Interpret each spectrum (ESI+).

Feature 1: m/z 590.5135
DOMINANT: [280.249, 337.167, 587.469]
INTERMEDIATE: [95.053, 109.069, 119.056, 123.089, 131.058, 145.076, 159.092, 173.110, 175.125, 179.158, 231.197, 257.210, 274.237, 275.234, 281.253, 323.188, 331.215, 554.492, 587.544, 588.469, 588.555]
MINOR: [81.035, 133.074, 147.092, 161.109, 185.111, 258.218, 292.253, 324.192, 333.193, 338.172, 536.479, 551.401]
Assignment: Neutral losses: 2 H2O to 554.492. Small ions: 159.092 C10H11N2+, 147.092 C9H11N2+, 145.076 C9H9N2+. Commonly read as 159.092 (tryptophan immonium), though other structures fit. Observed at 604 s.

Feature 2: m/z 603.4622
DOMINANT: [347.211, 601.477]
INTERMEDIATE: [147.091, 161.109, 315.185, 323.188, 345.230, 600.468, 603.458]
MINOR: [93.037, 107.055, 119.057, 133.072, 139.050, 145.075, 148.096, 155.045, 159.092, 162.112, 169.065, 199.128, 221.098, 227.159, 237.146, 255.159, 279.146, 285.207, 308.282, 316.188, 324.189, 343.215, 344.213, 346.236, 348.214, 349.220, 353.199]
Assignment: Small ions: 159.092 C10H11N2+, 155.045 C6H7N2O3+, 147.091 C9H11N2+, 139.050 C6H7N2O2+. Observed at 611 s.

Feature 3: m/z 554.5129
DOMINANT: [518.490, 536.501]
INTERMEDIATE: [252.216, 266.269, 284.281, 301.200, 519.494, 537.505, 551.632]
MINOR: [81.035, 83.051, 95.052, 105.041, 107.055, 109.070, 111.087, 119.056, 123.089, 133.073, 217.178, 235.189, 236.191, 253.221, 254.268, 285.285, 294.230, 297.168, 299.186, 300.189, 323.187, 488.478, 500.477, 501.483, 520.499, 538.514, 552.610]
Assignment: Neutral losses: H2O to 536.501, 2 H2O to 518.490. Observed at 612 s.

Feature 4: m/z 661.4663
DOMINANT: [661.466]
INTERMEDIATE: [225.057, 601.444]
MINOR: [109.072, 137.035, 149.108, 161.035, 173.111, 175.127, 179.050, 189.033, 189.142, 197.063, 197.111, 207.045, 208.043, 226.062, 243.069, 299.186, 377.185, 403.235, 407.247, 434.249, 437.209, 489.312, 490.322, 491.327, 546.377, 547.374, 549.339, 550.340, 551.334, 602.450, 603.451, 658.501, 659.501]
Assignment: Tentative composition C37H66NaO8+. Observed at 613 s.

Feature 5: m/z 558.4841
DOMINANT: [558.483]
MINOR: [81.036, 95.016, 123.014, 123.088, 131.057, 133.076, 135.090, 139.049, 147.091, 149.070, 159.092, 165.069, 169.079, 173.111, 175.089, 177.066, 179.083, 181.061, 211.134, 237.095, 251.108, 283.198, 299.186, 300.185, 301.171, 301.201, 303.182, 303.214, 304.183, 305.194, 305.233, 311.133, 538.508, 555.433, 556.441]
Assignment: Small ions: 159.092 C10H11N2+, 133.076 C8H9N2+. Commonly read as 159.092 (tryptophan immonium), though other structures fit. Observed at 615 s.

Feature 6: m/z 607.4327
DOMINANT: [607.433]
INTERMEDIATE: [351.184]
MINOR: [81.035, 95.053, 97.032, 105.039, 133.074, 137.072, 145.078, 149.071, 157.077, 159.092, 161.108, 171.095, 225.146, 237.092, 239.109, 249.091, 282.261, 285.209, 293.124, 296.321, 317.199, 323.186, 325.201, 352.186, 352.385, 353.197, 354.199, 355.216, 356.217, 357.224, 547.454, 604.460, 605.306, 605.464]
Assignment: Small ions: 161.108 C10H13N2+, 159.092 C10H11N2+. Observed at 620 s.

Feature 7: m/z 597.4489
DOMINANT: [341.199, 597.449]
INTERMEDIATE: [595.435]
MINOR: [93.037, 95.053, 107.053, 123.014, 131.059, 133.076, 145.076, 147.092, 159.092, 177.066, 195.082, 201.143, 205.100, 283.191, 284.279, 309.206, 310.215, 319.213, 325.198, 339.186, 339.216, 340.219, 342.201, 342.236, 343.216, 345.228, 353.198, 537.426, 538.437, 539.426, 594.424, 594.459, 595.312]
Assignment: Small ions: 147.092 C9H11N2+, 145.076 C9H9N2+. Observed at 622 s.

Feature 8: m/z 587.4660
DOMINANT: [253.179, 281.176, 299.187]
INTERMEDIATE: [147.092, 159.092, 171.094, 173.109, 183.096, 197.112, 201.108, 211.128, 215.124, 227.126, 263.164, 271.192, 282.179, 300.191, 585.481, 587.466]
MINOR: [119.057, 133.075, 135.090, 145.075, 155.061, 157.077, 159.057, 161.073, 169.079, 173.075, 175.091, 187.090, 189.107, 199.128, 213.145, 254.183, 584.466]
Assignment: Small ions: 159.092 C10H11N2+, 155.061 C10H7N2+, 147.092 C9H11N2+. Commonly read as 159.092 (tryptophan immonium), though other structures fit. Observed at 630 s.

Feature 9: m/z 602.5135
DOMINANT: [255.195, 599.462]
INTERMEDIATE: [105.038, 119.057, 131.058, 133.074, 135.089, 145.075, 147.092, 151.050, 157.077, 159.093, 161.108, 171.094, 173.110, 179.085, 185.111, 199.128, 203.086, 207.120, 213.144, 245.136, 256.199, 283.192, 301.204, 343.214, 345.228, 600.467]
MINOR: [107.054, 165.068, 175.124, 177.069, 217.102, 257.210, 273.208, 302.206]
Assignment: Small ions: 157.077 C10H9N2+, 147.092 C9H11N2+. Observed at 632 s.

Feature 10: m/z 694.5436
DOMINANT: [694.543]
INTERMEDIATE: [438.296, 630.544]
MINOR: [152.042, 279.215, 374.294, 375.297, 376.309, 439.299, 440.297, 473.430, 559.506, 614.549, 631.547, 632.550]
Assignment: Reads as inorganic or metal-containing ion. A better scan would help confirm this. Estimated probability 0.77. Observed at 642 s.

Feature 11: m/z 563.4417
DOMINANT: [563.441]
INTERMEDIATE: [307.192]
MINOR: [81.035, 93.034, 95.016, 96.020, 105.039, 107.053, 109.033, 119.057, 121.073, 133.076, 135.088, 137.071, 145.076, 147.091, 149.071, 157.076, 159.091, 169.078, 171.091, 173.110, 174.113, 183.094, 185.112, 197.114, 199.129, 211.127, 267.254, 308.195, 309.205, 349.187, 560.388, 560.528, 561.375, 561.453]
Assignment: Small ions: 171.091 C11H11N2+, 159.091 C10H11N2+, 157.076 C10H9N2+, 147.091 C9H11N2+, 145.076 C9H9N2+, 93.034 C6H5O+. Observed at 661 s.

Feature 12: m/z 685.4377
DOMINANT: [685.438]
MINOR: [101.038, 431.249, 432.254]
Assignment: [M+Na]+ of C42H63O4P; a weak lead is Tris(2,4-di-tert-butylphenyl)phosphate, CC(C)(C)c1ccc(OP(=O)(Oc2ccc(C(C)(C)C)cc2C(C)(C)C)Oc2ccc(C(C)(C)C)cc2C(C)(C)C)c(C(C)(C)C)c1 or something close to it. This ion alone may not settle the call. Estimated probability 0.61. Observed at 665 s.
Peak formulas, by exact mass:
  m/z 101.038 C8H5+
  m/z 685.438 C42H63NaO4P+ precursor

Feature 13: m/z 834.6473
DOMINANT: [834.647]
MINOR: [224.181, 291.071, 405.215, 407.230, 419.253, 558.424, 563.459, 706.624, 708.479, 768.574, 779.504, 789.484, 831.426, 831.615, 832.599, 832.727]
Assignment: Tentative composition C47H89NNaO9+. This ion alone may not settle the call. Observed at 677 s.

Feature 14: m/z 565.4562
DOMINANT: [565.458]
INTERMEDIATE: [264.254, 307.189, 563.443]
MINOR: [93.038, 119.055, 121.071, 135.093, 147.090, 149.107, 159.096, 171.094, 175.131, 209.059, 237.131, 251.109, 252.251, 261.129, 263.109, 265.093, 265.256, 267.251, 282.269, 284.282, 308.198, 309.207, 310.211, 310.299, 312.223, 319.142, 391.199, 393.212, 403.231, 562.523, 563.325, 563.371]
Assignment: Small ions: 149.107 C9H13N2+. Observed at 678 s.

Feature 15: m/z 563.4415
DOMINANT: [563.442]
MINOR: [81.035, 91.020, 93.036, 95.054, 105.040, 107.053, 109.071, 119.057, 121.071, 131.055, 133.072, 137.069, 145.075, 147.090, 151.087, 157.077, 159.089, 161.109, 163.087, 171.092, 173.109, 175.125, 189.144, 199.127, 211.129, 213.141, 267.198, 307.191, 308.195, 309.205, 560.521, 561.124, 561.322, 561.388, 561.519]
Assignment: Small ions: 171.092 C11H11N2+, 151.087 C8H11N2O+. Observed at 683 s.

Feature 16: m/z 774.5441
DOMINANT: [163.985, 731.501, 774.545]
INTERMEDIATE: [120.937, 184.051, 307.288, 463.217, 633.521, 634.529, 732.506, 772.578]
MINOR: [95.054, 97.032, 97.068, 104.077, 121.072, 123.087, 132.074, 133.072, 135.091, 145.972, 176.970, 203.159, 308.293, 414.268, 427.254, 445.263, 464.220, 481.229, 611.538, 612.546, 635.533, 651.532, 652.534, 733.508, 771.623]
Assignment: A weak lead: PE O-38:5, C43H78NO7P, [M+Na]+. This ion alone may not settle the call. Estimated probability 0.57. Observed at 729 s.
Peak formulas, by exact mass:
  m/z 633.521 C41H70NaO3+
  m/z 634.529 C37H74NNaO3P+
  m/z 731.501 C41H73NaO7P+ loss of C2H5N
  m/z 774.545 C43H78NNaO7P+ precursor

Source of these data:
Organism: Sarcophyton glaucum
Mass spectrometer: maXis
Latitude and longitude as deposited: 7.54 N, 134.47 E
Extract: dichloromethane-methanol (1:1)
Strain: S. glaucum clade F
Setting: West Channel
Material: soft coral crude extract
Method: C18 reverse phase, ESI positive, maXis
Dataset: Sarcophyton coral samples from Palau
